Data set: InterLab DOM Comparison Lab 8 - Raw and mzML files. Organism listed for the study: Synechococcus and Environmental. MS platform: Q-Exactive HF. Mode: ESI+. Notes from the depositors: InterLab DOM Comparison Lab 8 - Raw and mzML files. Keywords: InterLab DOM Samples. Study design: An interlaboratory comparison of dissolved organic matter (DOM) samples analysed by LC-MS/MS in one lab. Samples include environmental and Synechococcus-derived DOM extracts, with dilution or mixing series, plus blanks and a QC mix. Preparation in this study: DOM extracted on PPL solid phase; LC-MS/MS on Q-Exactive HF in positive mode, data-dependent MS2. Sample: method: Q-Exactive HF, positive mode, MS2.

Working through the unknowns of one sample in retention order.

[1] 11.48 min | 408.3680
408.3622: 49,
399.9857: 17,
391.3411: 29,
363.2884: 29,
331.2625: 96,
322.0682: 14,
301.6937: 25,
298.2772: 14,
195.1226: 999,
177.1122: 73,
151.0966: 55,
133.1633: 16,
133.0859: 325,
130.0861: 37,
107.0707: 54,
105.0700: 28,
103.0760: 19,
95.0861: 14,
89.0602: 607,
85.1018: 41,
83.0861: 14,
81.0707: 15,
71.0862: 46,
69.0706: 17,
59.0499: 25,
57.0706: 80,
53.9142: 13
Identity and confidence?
Tentatively 2-[2-[2-(2-tetradecoxyethoxy)ethoxy]ethoxy]ethanol, CCCCCCCCCCCCCCOCCOCCOCCOCCO or a related isomer (C22H46O5, [M+NH4]+). Likely class: Organooxygen compounds. Confidence 0.62.
Ranked candidates for C22H46O5 [M+NH4]+: 2-[2-[2-(2-tetradecoxyethoxy)ethoxy]ethoxy]ethanol, CCCCCCCCCCCCCCOCCOCCOCCOCCO (62%); not listed (38%)
Peak assignments: m/z 57.0706 C4H9+; m/z 71.0862 C5H11+; m/z 85.1018 C6H13+; m/z 107.0707 C4H11O3+; m/z 151.0966 C6H15O4+; m/z 195.1226 C8H19O5+

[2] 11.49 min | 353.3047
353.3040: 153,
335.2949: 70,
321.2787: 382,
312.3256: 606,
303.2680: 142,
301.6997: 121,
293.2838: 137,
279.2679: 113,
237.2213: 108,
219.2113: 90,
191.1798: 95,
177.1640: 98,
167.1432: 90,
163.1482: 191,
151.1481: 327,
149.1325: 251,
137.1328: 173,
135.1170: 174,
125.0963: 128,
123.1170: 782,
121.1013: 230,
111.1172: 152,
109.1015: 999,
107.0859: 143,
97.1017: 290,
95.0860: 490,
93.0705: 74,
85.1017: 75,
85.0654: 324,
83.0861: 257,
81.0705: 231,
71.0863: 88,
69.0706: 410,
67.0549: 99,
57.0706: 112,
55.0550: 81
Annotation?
Ion C22H41O3+, likely [M+H]+ of C22H40O3; structure open. Confidence 0.77.
Peak assignments: m/z 55.0550 C4H7+; m/z 57.0706 C4H9+; m/z 67.0549 C5H7+; m/z 69.0706 C5H9+; m/z 71.0863 C5H11+; m/z 81.0705 C6H9+; m/z 83.0861 C6H11+; m/z 85.0654 C5H9O+; m/z 85.1017 C6H13+; m/z 93.0705 C7H9+; m/z 95.0860 C7H11+; m/z 97.1017 C7H13+; m/z 107.0859 C8H11+; m/z 109.1015 C8H13+; m/z 111.1172 C8H15+; m/z 121.1013 C9H13+; m/z 123.1170 C9H15+; m/z 125.0963 C8H13O+; m/z 135.1170 C10H15+; m/z 137.1328 C10H17+; m/z 149.1325 C11H17+; m/z 151.1481 C11H19+; m/z 163.1482 C12H19+ loss of C10H22O3; m/z 167.1432 C11H19O+ loss of C11H22O2; m/z 177.1640 C13H21+ loss of C9H20O3; m/z 191.1798 C14H23+ loss of C8H18O3; m/z 219.2113 C16H27+ loss of C6H14O3; m/z 237.2213 C16H29O+ loss of C6H12O2; m/z 279.2679 C19H35O+ loss of C3H6O2; m/z 293.2838 C20H37O+ loss of C2H4O2; m/z 303.2680 C21H35O+ loss of CH6O2; m/z 321.2787 C21H37O2+ loss of CH4O; m/z 335.2949 C22H39O2+ loss of H2O; m/z 353.3040 C22H41O3+ precursor

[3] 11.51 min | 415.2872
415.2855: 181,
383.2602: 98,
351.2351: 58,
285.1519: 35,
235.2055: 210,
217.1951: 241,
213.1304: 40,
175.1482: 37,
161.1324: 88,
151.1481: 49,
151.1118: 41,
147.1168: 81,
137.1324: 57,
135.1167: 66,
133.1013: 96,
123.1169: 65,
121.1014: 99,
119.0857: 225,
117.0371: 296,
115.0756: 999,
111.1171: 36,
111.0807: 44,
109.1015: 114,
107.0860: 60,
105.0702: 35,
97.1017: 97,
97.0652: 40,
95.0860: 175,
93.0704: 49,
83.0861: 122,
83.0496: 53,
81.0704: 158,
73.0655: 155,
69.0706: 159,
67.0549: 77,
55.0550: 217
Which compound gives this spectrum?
Best ion formula, uncertain: C23H43O4S+. Confidence 0.64.
Peak assignments: m/z 55.0550 C4H7+; m/z 67.0549 C5H7+; m/z 69.0706 C5H9+; m/z 73.0655 C4H9O+; m/z 81.0704 C6H9+; m/z 83.0496 C5H7O+; m/z 83.0861 C6H11+; m/z 93.0704 C7H9+; m/z 95.0860 C7H11+; m/z 97.1017 C7H13+; m/z 107.0860 C8H11+; m/z 109.1015 C8H13+; m/z 111.0807 C7H11O+; m/z 115.0756 C6H11O2+; m/z 117.0371 C5H9OS+; m/z 119.0857 C9H11+; m/z 121.1014 C9H13+; m/z 123.1169 C9H15+; m/z 133.1013 C10H13+; m/z 135.1167 C10H15+; m/z 137.1324 C10H17+; m/z 147.1168 C11H15+; m/z 151.1118 C10H15O+; m/z 151.1481 C11H19+; m/z 161.1324 C12H17+; m/z 213.1304 C12H21OS+; m/z 217.1951 C16H25+ loss of C7H18O4S; m/z 235.2055 C16H27O+ loss of C7H16O3S; m/z 351.2351 C21H35O2S+ loss of C2H8O2; m/z 415.2855 C23H43O4S+ precursor

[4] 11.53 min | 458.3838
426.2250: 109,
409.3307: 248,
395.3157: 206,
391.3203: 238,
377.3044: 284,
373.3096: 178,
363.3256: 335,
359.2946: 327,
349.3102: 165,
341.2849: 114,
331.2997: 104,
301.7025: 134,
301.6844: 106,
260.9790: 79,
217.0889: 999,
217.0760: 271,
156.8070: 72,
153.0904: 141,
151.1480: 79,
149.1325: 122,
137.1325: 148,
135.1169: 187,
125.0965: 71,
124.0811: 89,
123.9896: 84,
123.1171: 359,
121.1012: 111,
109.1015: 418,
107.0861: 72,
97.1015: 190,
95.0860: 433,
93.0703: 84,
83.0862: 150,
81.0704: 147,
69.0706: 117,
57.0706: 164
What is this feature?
Ion C26H52NO5+, likely [M+NH4]+ of C26H48O5; structure open. Confidence 0.98.
Peak assignments: m/z 57.0706 C4H9+; m/z 69.0706 C5H9+; m/z 81.0704 C6H9+; m/z 83.0862 C6H11+; m/z 93.0703 C7H9+; m/z 95.0860 C7H11+; m/z 97.1015 C7H13+; m/z 107.0861 C8H11+; m/z 109.1015 C8H13+; m/z 121.1012 C9H13+; m/z 123.1171 C9H15+; m/z 125.0965 C8H13O+; m/z 135.1169 C10H15+; m/z 137.1325 C10H17+; m/z 149.1325 C11H17+; m/z 151.1480 C11H19+; m/z 153.0904 C9H13O2+; m/z 331.2997 C23H39O+ loss of C3H13NO4; m/z 341.2849 C24H37O+ loss of C2H15NO4; m/z 349.3102 C23H41O2+ loss of C3H11NO3; m/z 359.2946 C24H39O2+ loss of C2H13NO3; m/z 363.3256 C24H43O2+ loss of C2H9NO3; m/z 391.3203 C25H43O3+ loss of CH9NO2; m/z 395.3157 C24H43O4+ loss of C2H9NO; m/z 409.3307 C25H45O4+ loss of CH7NO

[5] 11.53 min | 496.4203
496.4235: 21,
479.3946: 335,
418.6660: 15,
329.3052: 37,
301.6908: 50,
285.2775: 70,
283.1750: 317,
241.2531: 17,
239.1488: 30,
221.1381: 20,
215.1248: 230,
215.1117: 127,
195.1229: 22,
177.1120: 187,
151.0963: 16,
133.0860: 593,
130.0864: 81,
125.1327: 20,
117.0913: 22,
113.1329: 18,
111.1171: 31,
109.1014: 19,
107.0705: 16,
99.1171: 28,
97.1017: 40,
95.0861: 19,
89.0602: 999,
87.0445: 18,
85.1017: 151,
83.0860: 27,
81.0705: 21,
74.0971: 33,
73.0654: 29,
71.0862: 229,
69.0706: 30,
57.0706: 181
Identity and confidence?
Tentatively 3,6,9,12,15,18-Hexaoxadotriacontan-1-ol, CCCCCCCCCCCCCCOCCOCCOCCOCCOCCOCCO or a related isomer (C26H54O7, [M+NH4]+). Likely class: Organooxygen compounds. Confidence 0.56.
Ranked candidates for C26H54O7 [M+NH4]+: 3,6,9,12,15,18-Hexaoxadotriacontan-1-ol, CCCCCCCCCCCCCCOCCOCCOCCOCCOCCOCCO (56%); not listed (44%)
Peak assignments: m/z 57.0706 C4H9+; m/z 71.0862 C5H11+; m/z 85.1017 C6H13+; m/z 97.1017 C7H13+; m/z 283.1750 C12H27O7+; m/z 479.3946 C26H55O7+ loss of NH3; m/z 496.4235 C26H58NO7+ precursor

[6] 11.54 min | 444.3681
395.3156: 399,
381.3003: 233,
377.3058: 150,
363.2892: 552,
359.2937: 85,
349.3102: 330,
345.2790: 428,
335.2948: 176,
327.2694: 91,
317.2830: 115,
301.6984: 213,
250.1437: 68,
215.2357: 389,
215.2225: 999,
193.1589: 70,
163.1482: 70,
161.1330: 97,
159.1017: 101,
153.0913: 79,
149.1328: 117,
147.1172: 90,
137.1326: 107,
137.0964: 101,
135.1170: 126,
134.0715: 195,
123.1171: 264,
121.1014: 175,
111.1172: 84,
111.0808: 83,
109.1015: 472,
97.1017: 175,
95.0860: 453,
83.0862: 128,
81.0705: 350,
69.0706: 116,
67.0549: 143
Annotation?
Ion C25H50NO5+, likely [M+NH4]+ of C25H46O5; structure open. Confidence 0.94.
Peak assignments: m/z 67.0549 C5H7+; m/z 69.0706 C5H9+; m/z 81.0705 C6H9+; m/z 83.0862 C6H11+; m/z 95.0860 C7H11+; m/z 97.1017 C7H13+; m/z 109.1015 C8H13+; m/z 111.0808 C7H11O+; m/z 111.1172 C8H15+; m/z 121.1014 C9H13+; m/z 123.1171 C9H15+; m/z 135.1170 C10H15+; m/z 137.0964 C9H13O+; m/z 137.1326 C10H17+; m/z 147.1172 C11H15+; m/z 149.1328 C11H17+; m/z 153.0913 C9H13O2+; m/z 159.1017 C8H15O3+; m/z 161.1330 C12H17+; m/z 163.1482 C12H19+; m/z 193.1589 C13H21O+; m/z 327.2694 C23H35O+ loss of C2H15NO4; m/z 335.2948 C22H39O2+ loss of C3H11NO3; m/z 345.2790 C23H37O2+ loss of C2H13NO3; m/z 349.3102 C23H41O2+ loss of C2H9NO3; m/z 363.2892 C23H39O3+ loss of C2H11NO2; m/z 377.3058 C24H41O3+ loss of CH9NO2; m/z 381.3003 C23H41O4+ loss of C2H9NO; m/z 395.3156 C24H43O4+ loss of CH7NO

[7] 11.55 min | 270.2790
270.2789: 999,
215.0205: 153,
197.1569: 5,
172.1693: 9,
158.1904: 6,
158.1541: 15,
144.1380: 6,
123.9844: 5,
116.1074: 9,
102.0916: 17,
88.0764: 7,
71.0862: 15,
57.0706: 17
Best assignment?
Ion formula C17H36NO+; adduct and structure open. A better scan would help confirm this.

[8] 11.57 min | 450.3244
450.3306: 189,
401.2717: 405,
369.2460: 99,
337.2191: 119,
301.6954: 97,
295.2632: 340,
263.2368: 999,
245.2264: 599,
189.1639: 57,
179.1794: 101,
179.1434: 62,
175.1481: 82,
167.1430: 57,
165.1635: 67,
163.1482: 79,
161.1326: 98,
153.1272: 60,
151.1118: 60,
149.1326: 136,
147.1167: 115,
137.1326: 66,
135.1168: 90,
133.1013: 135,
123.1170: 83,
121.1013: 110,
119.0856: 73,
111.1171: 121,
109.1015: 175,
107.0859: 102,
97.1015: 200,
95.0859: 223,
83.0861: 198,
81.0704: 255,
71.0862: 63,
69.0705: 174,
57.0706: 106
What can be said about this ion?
Best ion formula, uncertain: C23H48NO5S+. Confidence 0.73.
Peak assignments: m/z 57.0706 C4H9+; m/z 69.0705 C5H9+; m/z 71.0862 C5H11+; m/z 81.0704 C6H9+; m/z 83.0861 C6H11+; m/z 95.0859 C7H11+; m/z 97.1015 C7H13+; m/z 107.0859 C8H11+; m/z 109.1015 C8H13+; m/z 111.1171 C8H15+; m/z 119.0856 C9H11+; m/z 121.1013 C9H13+; m/z 123.1170 C9H15+; m/z 133.1013 C10H13+; m/z 135.1168 C10H15+; m/z 137.1326 C10H17+; m/z 147.1167 C11H15+; m/z 149.1326 C11H17+; m/z 151.1118 C10H15O+; m/z 153.1272 C10H17O+; m/z 161.1326 C12H17+; m/z 163.1482 C12H19+; m/z 165.1635 C12H21+; m/z 167.1430 C11H19O+; m/z 175.1481 C13H19+; m/z 179.1434 C12H19O+; m/z 179.1794 C13H23+; m/z 189.1639 C14H21+; m/z 245.2264 C18H29+; m/z 295.2632 C19H35O2+ loss of C4H13NO3S; m/z 369.2460 C21H37O3S+ loss of C2H11NO2; m/z 401.2717 C22H41O4S+ loss of CH7NO; m/z 450.3306 C23H48NO5S+ precursor

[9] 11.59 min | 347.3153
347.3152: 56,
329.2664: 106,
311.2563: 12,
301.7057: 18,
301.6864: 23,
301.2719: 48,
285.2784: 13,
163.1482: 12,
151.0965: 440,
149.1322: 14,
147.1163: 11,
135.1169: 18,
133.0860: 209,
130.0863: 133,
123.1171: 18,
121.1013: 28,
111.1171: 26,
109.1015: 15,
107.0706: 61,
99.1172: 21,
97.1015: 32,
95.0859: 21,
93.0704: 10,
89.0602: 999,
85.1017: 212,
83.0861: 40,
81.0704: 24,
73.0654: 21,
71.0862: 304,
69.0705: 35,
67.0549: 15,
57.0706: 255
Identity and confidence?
Tentatively 2-[2-(2-tetradecoxyethoxy)ethoxy]ethanol, CCCCCCCCCCCCCCOCCOCCOCCO or a related isomer (C20H42O4, [M+H]+). Likely class: Organooxygen compounds. Confidence 0.51.
Ranked candidates for C20H42O4 [M+H]+: 2-[2-(2-tetradecoxyethoxy)ethoxy]ethanol, CCCCCCCCCCCCCCOCCOCCOCCO (51%); not listed (49%)
Peak assignments: m/z 57.0706 C4H9+; m/z 71.0862 C5H11+; m/z 83.0861 C6H11+; m/z 85.1017 C6H13+; m/z 107.0706 C4H11O3+; m/z 151.0965 C6H15O4+ loss of C14H28; m/z 347.3152 C20H43O4+ precursor

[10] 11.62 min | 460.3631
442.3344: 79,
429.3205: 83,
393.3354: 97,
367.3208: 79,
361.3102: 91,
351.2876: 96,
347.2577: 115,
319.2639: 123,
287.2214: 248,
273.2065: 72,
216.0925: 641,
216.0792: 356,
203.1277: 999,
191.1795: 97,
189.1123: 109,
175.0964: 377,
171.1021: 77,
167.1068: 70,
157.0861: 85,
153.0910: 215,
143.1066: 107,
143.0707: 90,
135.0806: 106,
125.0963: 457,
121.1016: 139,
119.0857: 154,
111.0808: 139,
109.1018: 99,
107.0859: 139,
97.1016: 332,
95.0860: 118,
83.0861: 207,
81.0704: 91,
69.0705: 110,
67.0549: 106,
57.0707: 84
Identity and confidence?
Ion C25H50NO6+, likely [M+NH4]+ of C25H46O6; structure open. Confidence 0.87.
Peak assignments: m/z 57.0707 C4H9+; m/z 67.0549 C5H7+; m/z 69.0705 C5H9+; m/z 81.0704 C6H9+; m/z 83.0861 C6H11+; m/z 95.0860 C7H11+; m/z 97.1016 C7H13+; m/z 107.0859 C8H11+; m/z 109.1018 C8H13+; m/z 111.0808 C7H11O+; m/z 119.0857 C9H11+; m/z 121.1016 C9H13+; m/z 125.0963 C8H13O+; m/z 135.0806 C9H11O+; m/z 143.0707 C7H11O3+; m/z 143.1066 C8H15O2+; m/z 153.0910 C9H13O2+; m/z 157.0861 C8H13O3+; m/z 167.1068 C10H15O2+; m/z 171.1021 C9H15O3+; m/z 175.0964 C8H15O4+; m/z 189.1123 C9H17O4+; m/z 191.1795 C14H23+; m/z 203.1277 C10H19O4+; m/z 273.2065 C15H29O4+ loss of C10H21NO2; m/z 287.2214 C16H31O4+ loss of C9H19NO2; m/z 347.2577 C22H35O3+ loss of C3H15NO3; m/z 361.3102 C24H41O2+ loss of CH9NO4; m/z 367.3208 C23H43O3+ loss of C2H7NO3; m/z 429.3205 C24H45O6+ loss of CH5N

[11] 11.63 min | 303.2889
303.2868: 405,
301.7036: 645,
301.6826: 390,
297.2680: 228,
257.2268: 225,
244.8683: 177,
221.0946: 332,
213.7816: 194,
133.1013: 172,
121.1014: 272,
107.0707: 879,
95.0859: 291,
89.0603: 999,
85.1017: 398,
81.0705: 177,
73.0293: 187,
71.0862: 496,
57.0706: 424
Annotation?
Best ion formula, uncertain: C18H39O3+. This spectrum alone may not be enough to confirm it. Confidence 0.64.
Peak assignments: m/z 57.0706 C4H9+; m/z 71.0862 C5H11+; m/z 73.0293 C3H5O2+; m/z 81.0705 C6H9+; m/z 85.1017 C6H13+; m/z 95.0859 C7H11+; m/z 107.0707 C4H11O3+ loss of C14H28; m/z 121.1014 C9H13+ loss of C9H26O3; m/z 303.2868 C18H39O3+ precursor

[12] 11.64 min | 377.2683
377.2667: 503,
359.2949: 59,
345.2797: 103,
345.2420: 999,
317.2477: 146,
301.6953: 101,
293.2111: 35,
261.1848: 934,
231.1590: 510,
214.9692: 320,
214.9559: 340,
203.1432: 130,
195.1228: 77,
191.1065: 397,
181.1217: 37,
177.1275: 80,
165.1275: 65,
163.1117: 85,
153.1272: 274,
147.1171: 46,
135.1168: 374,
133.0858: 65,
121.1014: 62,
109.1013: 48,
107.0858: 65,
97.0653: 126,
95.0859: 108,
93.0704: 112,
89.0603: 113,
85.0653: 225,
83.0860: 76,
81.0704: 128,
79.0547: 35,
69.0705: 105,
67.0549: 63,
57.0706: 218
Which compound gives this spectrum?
Formula candidates: C23H37O4+ 0.78. If C23H37O4+: fragment formulas: 345.2420 C22H33O3+, 317.2477 C21H33O2+, 261.1848 C17H25O2+, 231.1590 C12H23O4+, 203.1432 C14H19O+, 191.1065 C12H15O2+, 177.1275 C12H17O+, 165.1275 C11H17O+, 163.1117 C11H15O+, 153.1272 C10H17O+, 147.1171 C11H15+, 135.1168 C10H15+, 121.1014 C9H13+, 109.1013 C8H13+, 107.0858 C8H11+, 97.0653 C6H9O+, 95.0859 C7H11+, 93.0704 C7H9+, 85.0653 C5H9O+, 83.0860 C6H11+, 81.0704 C6H9+, 69.0705 C5H9+, 67.0549 C5H7+, 57.0706 C4H9+. Mass differences fit CH4O to 345.2420, C2H4O2 to 317.2477.

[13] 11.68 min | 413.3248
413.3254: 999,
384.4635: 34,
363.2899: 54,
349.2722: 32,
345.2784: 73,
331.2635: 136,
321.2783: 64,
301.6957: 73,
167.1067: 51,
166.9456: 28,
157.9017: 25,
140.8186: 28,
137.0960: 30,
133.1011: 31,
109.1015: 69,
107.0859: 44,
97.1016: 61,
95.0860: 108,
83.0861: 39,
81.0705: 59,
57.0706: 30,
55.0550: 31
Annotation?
Fragments with one fitting formula: 137.0960 C9H13O+, 133.1011 C10H13+, 109.1015 C8H13+, 107.0859 C8H11+, 97.1016 C7H13+, 95.0860 C7H11+, 83.0861 C6H11+, 81.0705 C6H9+.

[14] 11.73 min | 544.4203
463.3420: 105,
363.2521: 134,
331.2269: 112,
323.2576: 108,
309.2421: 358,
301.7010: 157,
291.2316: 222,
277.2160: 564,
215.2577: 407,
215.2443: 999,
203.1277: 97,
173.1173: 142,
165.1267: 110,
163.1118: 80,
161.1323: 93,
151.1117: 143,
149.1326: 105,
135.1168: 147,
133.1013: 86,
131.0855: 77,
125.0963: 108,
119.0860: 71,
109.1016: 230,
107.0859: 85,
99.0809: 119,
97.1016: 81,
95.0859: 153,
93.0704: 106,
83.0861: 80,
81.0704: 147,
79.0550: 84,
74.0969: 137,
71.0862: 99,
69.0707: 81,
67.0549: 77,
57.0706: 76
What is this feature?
Best ion formula, uncertain: C30H58NO7+. A better scan would help confirm this. Confidence 0.71.
Peak assignments: m/z 57.0706 C4H9+; m/z 67.0549 C5H7+; m/z 69.0707 C5H9+; m/z 71.0862 C5H11+; m/z 79.0550 C6H7+; m/z 81.0704 C6H9+; m/z 83.0861 C6H11+; m/z 93.0704 C7H9+; m/z 95.0859 C7H11+; m/z 97.1016 C7H13+; m/z 99.0809 C6H11O+; m/z 107.0859 C8H11+; m/z 109.1016 C8H13+; m/z 119.0860 C9H11+; m/z 125.0963 C8H13O+; m/z 131.0855 C10H11+; m/z 133.1013 C10H13+; m/z 135.1168 C10H15+; m/z 149.1326 C11H17+; m/z 151.1117 C10H15O+; m/z 161.1323 C12H17+; m/z 163.1118 C11H15O+; m/z 165.1267 C11H17O+; m/z 173.1173 C9H17O3+; m/z 203.1277 C10H19O4+; m/z 277.2160 C18H29O2+; m/z 291.2316 C19H31O2+; m/z 309.2421 C19H33O3+; m/z 323.2576 C20H35O3+; m/z 463.3420 C28H47O5+ loss of C2H11NO2

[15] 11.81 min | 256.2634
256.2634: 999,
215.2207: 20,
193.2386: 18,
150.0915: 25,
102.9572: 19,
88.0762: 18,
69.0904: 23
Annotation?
Best ion formula, uncertain: C16H34NO+. A better scan would help confirm this.
